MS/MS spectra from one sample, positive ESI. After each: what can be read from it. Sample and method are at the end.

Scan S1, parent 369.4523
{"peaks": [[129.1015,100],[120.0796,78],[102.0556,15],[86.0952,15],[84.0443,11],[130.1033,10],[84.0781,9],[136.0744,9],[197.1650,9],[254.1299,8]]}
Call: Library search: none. No formula scored well. By mass alone: 120.0796 C8H10N+, 86.0952 C5H12N+, 84.0443 C4H6NO+. Observed at 2.9 min.

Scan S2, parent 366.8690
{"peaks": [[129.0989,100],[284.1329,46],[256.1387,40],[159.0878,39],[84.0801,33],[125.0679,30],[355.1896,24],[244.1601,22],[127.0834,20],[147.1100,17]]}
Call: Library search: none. No formula scored well. By mass alone: 84.0801 C5H10N+. Observed at 3.5 min.

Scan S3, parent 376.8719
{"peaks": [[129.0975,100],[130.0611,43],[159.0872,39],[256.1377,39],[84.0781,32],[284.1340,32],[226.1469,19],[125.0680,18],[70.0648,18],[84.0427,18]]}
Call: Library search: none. No formula scored well. By mass alone: 70.0648 C4H8N+. Observed at 3.5 min.

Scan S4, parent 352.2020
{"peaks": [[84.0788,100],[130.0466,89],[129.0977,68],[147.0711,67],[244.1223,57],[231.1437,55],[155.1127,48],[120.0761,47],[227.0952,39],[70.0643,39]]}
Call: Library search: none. No formula scored well. By mass alone: 70.0643 C4H8N+. Observed at 3.6 min.

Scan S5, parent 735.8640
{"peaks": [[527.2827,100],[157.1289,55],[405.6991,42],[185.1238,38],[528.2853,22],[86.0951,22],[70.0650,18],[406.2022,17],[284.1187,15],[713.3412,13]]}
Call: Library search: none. No formula scored well. By mass alone: 86.0951 C5H12N+, 70.0650 C4H8N+. Observed at 4.2 min.

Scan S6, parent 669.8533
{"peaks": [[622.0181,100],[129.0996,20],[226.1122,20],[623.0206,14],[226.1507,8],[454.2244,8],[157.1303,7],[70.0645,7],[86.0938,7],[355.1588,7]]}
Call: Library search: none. No formula scored well. By mass alone: 70.0645 C4H8N+. Observed at 4.5 min.

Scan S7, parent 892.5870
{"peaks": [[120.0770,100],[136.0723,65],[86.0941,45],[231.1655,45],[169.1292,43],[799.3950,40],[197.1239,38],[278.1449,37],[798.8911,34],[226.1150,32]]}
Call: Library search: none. No formula scored well. Observed at 5.4 min.

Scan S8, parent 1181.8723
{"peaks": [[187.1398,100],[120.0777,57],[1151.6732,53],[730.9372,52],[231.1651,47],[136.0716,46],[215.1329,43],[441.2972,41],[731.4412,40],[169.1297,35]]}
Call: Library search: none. No formula scored well. Observed at 5.4 min.

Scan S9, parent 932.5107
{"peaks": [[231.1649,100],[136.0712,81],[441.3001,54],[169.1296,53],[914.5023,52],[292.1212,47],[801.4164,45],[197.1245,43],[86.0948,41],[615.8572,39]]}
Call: Likely formula C28H31N3O3 ([2M+NH4]+, ion C56H66N7O6+). This ion alone may not settle the call. Confidence 0.71. Observed at 5.5 min.
Peak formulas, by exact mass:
- 136.0712 C3H10N3O3+
- 197.1245 C5H17N4O4+
- 292.1212 C18H16N2O2+•

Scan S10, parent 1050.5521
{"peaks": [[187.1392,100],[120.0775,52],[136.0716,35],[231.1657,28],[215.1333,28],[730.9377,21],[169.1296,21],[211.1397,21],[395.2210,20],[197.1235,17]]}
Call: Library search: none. No formula scored well. Observed at 5.5 min.

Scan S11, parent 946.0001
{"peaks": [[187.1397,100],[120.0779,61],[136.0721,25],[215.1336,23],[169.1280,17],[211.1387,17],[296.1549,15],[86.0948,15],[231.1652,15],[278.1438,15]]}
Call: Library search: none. No formula scored well. Observed at 5.5 min.

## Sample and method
Source given for the study: food metagenome
Mass spectrometer: maXis
Extract: ethanol-water (19:1)
Setting: solid material, frozen
Method: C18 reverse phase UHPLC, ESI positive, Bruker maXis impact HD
Material: Yogurt_plain_whole_milk
Project: GFOP - Food - Beverage - Data set 1
